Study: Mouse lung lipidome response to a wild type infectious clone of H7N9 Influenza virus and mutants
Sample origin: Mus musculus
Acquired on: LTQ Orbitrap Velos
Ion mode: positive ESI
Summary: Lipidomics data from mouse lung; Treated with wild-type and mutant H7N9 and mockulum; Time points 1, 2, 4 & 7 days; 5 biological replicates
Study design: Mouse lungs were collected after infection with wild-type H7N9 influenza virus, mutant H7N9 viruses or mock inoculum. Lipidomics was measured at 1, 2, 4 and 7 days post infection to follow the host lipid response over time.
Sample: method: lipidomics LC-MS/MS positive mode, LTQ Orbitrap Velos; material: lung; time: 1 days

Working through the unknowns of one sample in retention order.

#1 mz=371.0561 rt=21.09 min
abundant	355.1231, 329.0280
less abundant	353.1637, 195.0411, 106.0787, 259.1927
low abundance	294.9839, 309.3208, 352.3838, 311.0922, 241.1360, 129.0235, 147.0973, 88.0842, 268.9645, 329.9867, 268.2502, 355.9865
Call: Reads as metal adduct ion. A better scan would help confirm this.

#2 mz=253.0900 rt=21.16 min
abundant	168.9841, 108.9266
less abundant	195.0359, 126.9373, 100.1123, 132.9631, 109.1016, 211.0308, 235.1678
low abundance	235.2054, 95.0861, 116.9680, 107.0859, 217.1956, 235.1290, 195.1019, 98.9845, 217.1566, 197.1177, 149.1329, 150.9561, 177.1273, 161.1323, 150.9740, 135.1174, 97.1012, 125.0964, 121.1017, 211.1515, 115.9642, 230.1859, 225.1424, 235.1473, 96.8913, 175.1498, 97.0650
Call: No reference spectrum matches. No confident formula. Small ions: 109.1016 C8H13+, 95.0861 C7H11+.

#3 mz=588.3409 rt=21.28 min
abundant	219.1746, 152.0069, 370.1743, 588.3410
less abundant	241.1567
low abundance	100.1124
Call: Tentatively CC(C)(C)c1cc(Cn2c(=O)[nH]c(=O)n(Cc3cc(C(C)(C)C)c(O)c(C(C)(C)C)c3)c2=O)cc(C(C)(C)C)c1O or a related isomer (C33H47N3O5, [M+Na]+).
Fragment ions: m/z 588.3410 C33H47N3NaO5+ precursor; m/z 370.1743 C18H25N3NaO4+; m/z 241.1567 C15H22NaO+; m/z 219.1746 C15H23O+; m/z 152.0069 C3H3N3NaO3+
Chance of each structure for C33H47N3O5 [M+Na]+: CC(C)(C)c1cc(Cn2c(=O)[nH]c(=O)n(Cc3cc(C(C)(C)C)c(O)c(C(C)(C)C)c3)c2=O)cc(C(C)(C)C)c1O, p=44%; other, p=56%

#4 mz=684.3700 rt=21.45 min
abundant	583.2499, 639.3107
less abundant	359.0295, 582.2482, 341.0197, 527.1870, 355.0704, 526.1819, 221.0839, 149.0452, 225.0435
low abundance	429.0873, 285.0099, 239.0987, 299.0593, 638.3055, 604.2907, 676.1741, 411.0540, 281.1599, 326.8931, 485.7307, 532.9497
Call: Reads as siloxane background ion.

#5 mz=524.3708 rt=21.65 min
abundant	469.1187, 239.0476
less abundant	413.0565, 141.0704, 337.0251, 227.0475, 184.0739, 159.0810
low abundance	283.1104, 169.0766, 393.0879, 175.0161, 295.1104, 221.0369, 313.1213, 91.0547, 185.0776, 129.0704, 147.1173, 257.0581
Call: The ion is C26H55NO7P+. Some main peaks are unassigned, so the spectrum may be mixed.

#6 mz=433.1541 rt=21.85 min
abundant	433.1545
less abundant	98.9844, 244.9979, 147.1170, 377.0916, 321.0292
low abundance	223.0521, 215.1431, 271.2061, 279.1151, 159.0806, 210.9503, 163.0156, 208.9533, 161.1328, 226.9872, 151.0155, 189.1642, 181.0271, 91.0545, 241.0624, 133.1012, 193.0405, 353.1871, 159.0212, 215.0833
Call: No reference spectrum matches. Tentative formulas, best first: C24H27NaO4P+ (93% of fragment height). Neutral losses: C4H8 to 377.0916. Small ions: 161.1328 C12H17+, 147.1170 C11H15+.

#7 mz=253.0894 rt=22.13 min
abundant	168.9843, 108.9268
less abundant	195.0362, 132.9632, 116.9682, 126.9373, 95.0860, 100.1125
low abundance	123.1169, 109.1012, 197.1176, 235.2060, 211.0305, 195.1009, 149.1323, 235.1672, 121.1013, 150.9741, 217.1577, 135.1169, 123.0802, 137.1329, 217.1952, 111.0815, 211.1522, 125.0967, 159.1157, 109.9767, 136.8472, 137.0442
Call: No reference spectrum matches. No confident formula. Small ions: 149.1323 C11H17+, 123.1169 C9H15+, 121.1013 C9H13+, 109.1012 C8H13+, 95.0860 C7H11+.

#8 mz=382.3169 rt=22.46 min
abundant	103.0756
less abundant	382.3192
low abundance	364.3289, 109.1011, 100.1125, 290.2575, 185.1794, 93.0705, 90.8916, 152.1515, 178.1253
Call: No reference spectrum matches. No confident formula. Small ions: 109.1011 C8H13+, 103.0756 C5H11O2+, 100.1125 C6H14N+.

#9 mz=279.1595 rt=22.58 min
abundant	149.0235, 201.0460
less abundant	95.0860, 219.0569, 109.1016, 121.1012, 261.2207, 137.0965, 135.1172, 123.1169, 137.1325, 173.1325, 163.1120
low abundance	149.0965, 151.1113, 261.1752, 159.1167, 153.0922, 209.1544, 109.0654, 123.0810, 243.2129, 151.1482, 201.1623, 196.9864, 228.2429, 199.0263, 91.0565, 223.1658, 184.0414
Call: C16H23O4+; most likely C16H22O4 as [M+H]+. No structure assigned.
Fragment ions: m/z 209.1544 C13H21O2+; m/z 173.1325 C13H17+; m/z 163.1120 C11H15O+; m/z 159.1167 C12H15+; m/z 153.0922 C9H13O2+; m/z 151.1482 C11H19+; m/z 151.1113 C10H15O+; m/z 149.0965 C10H13O+; m/z 149.0235 C8H5O3+; m/z 137.1325 C10H17+; m/z 137.0965 C9H13O+; m/z 135.1172 C10H15+; m/z 123.1169 C9H15+; m/z 123.0810 C8H11O+; m/z 121.1012 C9H13+; m/z 109.1016 C8H13+; m/z 109.0654 C7H9O+; m/z 95.0860 C7H11+
Chance of each structure for C16H22O4 [M+H]+: Dibutyl phthalate, CCCCOC(=O)c1ccccc1C(=O)OCCCC, p=30%; Diisobutyl phthalate, CC(C)COC(=O)c1ccccc1C(=O)OCC(C)C, p=7%; other, p=63%

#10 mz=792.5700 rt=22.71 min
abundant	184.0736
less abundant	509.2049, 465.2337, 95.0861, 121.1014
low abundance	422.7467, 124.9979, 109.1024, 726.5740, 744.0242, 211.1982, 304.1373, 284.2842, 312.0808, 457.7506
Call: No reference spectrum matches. No confident formula. Small ions: 121.1014 C9H13+, 95.0861 C7H11+.

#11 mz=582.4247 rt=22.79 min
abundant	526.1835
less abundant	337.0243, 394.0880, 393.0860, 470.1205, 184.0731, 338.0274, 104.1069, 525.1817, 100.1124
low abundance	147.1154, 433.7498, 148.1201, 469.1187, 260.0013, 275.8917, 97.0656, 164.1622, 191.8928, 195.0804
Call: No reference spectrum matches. No confident formula. Small ions: 104.1069 C5H14NO+, 100.1124 C6H14N+, 97.0656 C6H9O+.

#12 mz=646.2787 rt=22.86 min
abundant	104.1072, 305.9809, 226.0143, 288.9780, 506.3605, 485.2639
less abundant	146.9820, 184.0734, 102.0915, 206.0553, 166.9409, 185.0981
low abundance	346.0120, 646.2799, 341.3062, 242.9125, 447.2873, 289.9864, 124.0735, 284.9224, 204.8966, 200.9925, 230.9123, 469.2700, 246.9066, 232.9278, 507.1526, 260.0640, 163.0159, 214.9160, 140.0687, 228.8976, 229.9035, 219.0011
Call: Ion formula probably C32H44N3O9S+. A better scan would help confirm this.
Fragment ions: m/z 646.2799 C32H44N3O9S+ precursor; m/z 447.2873 C25H39N2O5+; m/z 184.0734 C9H12O4+•; m/z 104.1072 C5H14NO+; m/z 102.0915 C5H12NO+
Chance of each structure for C32H43N3O9S [M+H]+: CCN(CC)c1ccc2c(c1)OC(=CC=C1C(=O)N(CCCCCC(=O)O)C(=O)N(CCCS(=O)(=O)O)C1=O)C=C2C(C)(C)C, p=34%; other, p=66%

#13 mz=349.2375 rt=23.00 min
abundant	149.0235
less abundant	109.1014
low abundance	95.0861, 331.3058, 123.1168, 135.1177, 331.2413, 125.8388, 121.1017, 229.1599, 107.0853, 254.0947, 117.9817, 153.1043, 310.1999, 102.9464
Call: C21H33O4+; most likely C21H32O4 as [M+H]+. No structure assigned.
Fragment ions: m/z 229.1599 C16H21O+; m/z 149.0235 C8H5O3+; m/z 135.1177 C10H15+; m/z 123.1168 C9H15+; m/z 121.1017 C9H13+; m/z 109.1014 C8H13+; m/z 107.0853 C8H11+; m/z 95.0861 C7H11+

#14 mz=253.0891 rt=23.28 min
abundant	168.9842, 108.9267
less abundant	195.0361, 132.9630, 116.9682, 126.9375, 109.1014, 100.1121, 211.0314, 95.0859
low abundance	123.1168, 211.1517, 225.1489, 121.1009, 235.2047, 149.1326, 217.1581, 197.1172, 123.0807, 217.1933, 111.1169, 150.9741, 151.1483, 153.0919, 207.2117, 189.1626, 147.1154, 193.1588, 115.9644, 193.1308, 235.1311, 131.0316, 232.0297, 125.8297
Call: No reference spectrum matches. No confident formula. Small ions: 149.1326 C11H17+, 123.1168 C9H15+, 123.0807 C8H11O+, 121.1009 C9H13+, 109.1014 C8H13+, 95.0859 C7H11+.

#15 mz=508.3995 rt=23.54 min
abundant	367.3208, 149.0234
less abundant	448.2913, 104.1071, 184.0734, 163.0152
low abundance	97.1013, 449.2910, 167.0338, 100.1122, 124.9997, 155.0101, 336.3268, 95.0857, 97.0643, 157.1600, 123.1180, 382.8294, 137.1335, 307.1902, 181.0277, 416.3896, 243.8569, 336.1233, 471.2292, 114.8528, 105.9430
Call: Ion formula probably C30H54NO5+. A better scan would help confirm this.
Fragment ions: m/z 367.3208 C23H43O3+; m/z 336.3268 C22H42NO+; m/z 184.0734 C9H12O4+•; m/z 167.0338 C8H7O4+; m/z 149.0234 C8H5O3+; m/z 104.1071 C5H14NO+; m/z 100.1122 C6H14N+; m/z 97.1013 C7H13+

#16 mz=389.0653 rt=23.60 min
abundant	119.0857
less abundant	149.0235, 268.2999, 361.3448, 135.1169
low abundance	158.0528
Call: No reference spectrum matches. No confident formula. Small ions: 135.1169 C10H15+, 119.0857 C9H11+.
